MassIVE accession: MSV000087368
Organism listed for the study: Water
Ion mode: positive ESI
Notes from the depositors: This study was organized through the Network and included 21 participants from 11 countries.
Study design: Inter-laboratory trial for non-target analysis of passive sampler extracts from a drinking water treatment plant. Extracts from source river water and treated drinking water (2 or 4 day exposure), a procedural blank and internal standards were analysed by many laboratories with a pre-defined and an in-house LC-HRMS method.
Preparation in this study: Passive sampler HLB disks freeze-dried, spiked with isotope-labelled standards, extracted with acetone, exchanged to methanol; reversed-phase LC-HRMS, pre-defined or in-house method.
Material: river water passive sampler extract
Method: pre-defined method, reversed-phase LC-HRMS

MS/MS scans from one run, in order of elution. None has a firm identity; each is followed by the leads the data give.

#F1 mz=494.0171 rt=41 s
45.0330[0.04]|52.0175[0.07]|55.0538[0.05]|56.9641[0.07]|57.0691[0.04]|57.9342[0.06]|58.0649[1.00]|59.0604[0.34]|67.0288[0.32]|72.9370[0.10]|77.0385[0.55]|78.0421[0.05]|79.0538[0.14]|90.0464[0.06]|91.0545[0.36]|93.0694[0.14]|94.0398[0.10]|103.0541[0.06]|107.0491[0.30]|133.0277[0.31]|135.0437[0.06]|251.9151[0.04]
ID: Fragments with one fitting formula: 107.0491 C7H7O+, 103.0541 C8H7+, 94.0398 C4H4N3+, 91.0545 C7H7+, 79.0538 C6H7+, 77.0385 C6H5+, 67.0288 C3H3N2+, 59.0604 C2H7N2+, 58.0649 C3H8N+, 55.0538 C4H7+. Often a marker: 91.0545 (benzyl or tropylium); isomers are possible.

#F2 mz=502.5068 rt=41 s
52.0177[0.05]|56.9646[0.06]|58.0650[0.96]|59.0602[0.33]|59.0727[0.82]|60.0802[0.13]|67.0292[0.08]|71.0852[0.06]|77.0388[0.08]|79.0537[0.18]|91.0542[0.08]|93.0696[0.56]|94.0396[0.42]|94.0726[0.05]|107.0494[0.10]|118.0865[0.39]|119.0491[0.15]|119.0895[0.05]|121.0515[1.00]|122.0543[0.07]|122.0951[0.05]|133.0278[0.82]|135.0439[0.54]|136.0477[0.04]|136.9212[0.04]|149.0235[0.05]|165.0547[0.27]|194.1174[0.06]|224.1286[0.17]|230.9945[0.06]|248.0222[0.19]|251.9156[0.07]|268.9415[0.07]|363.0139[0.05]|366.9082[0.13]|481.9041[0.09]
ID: Fragments with one fitting formula: 118.0865 C5H12NO2+, 107.0494 C7H7O+, 94.0396 C4H4N3+, 93.0696 C7H9+, 91.0542 C7H7+, 77.0388 C6H5+, 71.0852 C5H11+, 67.0292 C3H3N2+, 59.0602 C2H7N2+, 58.0650 C3H8N+.

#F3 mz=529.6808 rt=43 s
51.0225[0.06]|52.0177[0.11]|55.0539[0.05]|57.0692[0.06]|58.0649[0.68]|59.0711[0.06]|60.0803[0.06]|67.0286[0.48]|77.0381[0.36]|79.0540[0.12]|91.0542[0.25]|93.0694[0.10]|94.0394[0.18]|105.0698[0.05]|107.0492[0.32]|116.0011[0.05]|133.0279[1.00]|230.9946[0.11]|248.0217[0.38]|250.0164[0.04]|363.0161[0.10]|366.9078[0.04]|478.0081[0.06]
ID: Fragments with one fitting formula: 107.0492 C7H7O+, 91.0542 C7H7+, 79.0540 C6H7+, 58.0649 C3H8N+, 55.0539 C4H7+, 51.0225 C4H3+. Often a marker: 91.0542 (benzyl or tropylium); isomers are possible.

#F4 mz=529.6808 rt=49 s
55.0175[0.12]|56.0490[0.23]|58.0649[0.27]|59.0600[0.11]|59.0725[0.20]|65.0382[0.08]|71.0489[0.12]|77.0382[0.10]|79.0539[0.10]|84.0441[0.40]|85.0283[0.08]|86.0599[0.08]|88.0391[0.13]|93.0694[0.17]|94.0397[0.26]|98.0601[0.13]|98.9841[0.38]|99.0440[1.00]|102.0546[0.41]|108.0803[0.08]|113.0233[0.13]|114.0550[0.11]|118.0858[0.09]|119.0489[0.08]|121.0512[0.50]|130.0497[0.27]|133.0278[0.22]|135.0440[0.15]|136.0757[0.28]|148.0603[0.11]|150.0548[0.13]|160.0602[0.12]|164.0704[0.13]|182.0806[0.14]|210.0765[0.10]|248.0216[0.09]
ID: Fragments with one fitting formula: 160.0602 C6H10NO4+, 150.0548 C8H8NO2+, 148.0603 C5H10NO4+, 136.0757 C8H10NO+, 130.0497 C5H8NO3+, 119.0489 C8H7O+, 114.0550 C5H8NO2+, 113.0233 C5H5O3+, 102.0546 C4H8NO2+, 99.0440 C5H7O2+, 98.0601 C5H8NO+, 94.0397 C4H4N3+, 88.0391 C3H6NO2+, 86.0599 C4H8NO+, 85.0283 C4H5O2+, 84.0441 C4H6NO+, 79.0539 C6H7+, 77.0382 C6H5+, 71.0489 C4H7O+, 65.0382 C5H5+, 59.0600 C2H7N2+, 58.0649 C3H8N+, 55.0175 C3H3O+. Often a marker: 136.0757 (tyrosine immonium), 84.0441 (glutamate or glutamine fragment); isomers are possible.

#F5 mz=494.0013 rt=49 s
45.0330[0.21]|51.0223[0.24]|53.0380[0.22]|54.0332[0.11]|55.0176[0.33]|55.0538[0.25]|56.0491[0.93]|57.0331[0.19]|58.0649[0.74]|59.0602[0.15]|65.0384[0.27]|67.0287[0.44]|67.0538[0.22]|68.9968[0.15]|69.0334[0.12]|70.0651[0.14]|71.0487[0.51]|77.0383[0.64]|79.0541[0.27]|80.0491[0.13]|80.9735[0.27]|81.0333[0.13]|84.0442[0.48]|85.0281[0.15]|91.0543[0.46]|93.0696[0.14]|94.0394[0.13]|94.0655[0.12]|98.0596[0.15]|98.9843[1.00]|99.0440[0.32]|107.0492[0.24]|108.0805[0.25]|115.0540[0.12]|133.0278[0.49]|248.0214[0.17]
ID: Fragments with one fitting formula: 115.0540 C9H7+, 108.0805 C7H10N+, 107.0492 C7H7O+, 99.0440 C5H7O2+, 94.0655 C6H8N+, 93.0696 C7H9+, 91.0543 C7H7+, 85.0281 C4H5O2+, 84.0442 C4H6NO+, 81.0333 C5H5O+, 80.0491 C5H6N+, 79.0541 C6H7+, 77.0383 C6H5+, 70.0651 C4H8N+, 69.0334 C4H5O+, 67.0538 C5H7+, 67.0287 C3H3N2+, 65.0384 C5H5+, 59.0602 C2H7N2+, 58.0649 C3H8N+, 56.0491 C3H6N+, 55.0538 C4H7+, 55.0176 C3H3O+. Often a marker: 91.0543 (benzyl or tropylium), 84.0442 (glutamate or glutamine fragment); isomers are possible.

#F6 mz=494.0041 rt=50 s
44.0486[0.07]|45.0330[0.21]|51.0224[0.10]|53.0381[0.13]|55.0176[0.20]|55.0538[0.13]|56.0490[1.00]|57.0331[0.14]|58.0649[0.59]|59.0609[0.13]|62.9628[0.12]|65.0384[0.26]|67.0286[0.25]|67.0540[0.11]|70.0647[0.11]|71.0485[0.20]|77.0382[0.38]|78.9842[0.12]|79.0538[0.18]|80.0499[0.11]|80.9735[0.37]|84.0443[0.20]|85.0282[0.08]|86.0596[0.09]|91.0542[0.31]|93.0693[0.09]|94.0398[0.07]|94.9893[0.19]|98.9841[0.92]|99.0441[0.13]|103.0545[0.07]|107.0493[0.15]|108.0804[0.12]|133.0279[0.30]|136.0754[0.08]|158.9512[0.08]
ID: Fragments with one fitting formula: 136.0754 C8H10NO+, 107.0493 C7H7O+, 103.0545 C8H7+, 99.0441 C5H7O2+, 94.0398 C4H4N3+, 91.0542 C7H7+, 85.0282 C4H5O2+, 84.0443 C4H6NO+, 80.0499 C5H6N+, 77.0382 C6H5+, 70.0647 C4H8N+, 67.0540 C5H7+, 65.0384 C5H5+, 59.0609 C2H7N2+, 58.0649 C3H8N+, 57.0331 C3H5O+, 55.0176 C3H3O+. Often a marker: 91.0542 (benzyl or tropylium), 84.0443 (glutamate or glutamine fragment); isomers are possible.

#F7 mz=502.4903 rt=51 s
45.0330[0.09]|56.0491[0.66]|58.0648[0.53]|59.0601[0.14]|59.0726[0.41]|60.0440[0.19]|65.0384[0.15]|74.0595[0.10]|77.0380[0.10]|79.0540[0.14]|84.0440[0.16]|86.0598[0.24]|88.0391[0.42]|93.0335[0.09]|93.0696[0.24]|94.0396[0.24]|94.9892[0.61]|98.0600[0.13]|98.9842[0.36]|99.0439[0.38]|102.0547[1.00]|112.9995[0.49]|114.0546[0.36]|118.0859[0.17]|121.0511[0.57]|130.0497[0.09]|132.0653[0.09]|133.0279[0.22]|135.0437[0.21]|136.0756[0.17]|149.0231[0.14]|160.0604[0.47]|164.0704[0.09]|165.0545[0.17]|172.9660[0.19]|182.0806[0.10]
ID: Fragments with one fitting formula: 160.0604 C6H10NO4+, 149.0231 C8H5O3+, 136.0756 C8H10NO+, 132.0653 C5H10NO3+, 130.0497 C5H8NO3+, 118.0859 C5H12NO2+, 114.0546 C5H8NO2+, 102.0547 C4H8NO2+, 99.0439 C5H7O2+, 98.0600 C5H8NO+, 93.0696 C7H9+, 93.0335 C6H5O+, 88.0391 C3H6NO2+, 86.0598 C4H8NO+, 79.0540 C6H7+, 65.0384 C5H5+, 60.0440 C2H6NO+, 59.0601 C2H7N2+, 58.0648 C3H8N+, 56.0491 C3H6N+. Often a marker: 136.0756 (tyrosine immonium); isomers are possible.

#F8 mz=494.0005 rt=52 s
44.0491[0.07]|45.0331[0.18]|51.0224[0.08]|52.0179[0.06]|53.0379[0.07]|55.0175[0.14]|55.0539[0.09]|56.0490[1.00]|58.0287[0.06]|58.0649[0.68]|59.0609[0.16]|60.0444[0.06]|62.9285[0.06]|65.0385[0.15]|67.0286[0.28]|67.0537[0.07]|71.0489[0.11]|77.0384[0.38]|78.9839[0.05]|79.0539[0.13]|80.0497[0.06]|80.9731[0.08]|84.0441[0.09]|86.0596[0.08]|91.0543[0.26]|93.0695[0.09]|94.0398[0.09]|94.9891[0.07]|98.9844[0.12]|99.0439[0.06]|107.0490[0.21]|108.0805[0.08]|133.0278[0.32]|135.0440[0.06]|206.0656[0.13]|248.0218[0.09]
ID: Fragments with one fitting formula: 108.0805 C7H10N+, 107.0490 C7H7O+, 99.0439 C5H7O2+, 94.0398 C4H4N3+, 93.0695 C7H9+, 91.0543 C7H7+, 84.0441 C4H6NO+, 80.0497 C5H6N+, 79.0539 C6H7+, 77.0384 C6H5+, 71.0489 C4H7O+, 67.0286 C3H3N2+, 65.0385 C5H5+, 60.0444 C2H6NO+, 58.0649 C3H8N+, 58.0287 C2H4NO+, 55.0539 C4H7+, 55.0175 C3H3O+, 52.0179 C3H2N+, 45.0331 C2H5O+, 44.0491 C2H6N+. Often a marker: 91.0543 (benzyl or tropylium); isomers are possible.
